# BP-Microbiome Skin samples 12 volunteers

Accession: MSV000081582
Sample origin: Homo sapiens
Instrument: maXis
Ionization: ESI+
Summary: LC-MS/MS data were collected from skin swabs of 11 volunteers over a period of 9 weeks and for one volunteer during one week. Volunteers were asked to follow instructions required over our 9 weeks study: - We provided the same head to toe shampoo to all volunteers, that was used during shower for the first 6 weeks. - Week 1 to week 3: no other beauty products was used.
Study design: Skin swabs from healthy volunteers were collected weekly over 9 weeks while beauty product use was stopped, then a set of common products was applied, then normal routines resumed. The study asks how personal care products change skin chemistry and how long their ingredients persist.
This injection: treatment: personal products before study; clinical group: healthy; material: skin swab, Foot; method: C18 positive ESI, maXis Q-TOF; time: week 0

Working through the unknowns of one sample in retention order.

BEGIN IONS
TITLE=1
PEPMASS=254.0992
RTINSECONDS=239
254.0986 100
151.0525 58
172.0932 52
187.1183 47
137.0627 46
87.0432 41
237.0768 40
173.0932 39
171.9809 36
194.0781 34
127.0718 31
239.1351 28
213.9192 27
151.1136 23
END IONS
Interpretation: Tentative composition C10H17NNaO5+. Some main peaks are unassigned, so the spectrum may be mixed.

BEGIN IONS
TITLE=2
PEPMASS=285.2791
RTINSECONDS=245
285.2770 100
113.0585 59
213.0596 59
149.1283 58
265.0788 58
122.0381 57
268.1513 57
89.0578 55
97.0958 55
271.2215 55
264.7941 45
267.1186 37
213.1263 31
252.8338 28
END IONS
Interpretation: Tentative composition C18H37O2+. Some main peaks are unassigned, so the spectrum may be mixed.

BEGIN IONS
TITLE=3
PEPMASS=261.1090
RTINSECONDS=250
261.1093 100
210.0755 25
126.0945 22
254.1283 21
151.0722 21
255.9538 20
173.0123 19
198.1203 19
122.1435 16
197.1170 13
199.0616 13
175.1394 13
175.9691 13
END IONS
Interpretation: Tentative composition C13H18NaO4+. This scan alone may not settle the call. Some main peaks are unassigned, so the spectrum may be mixed.
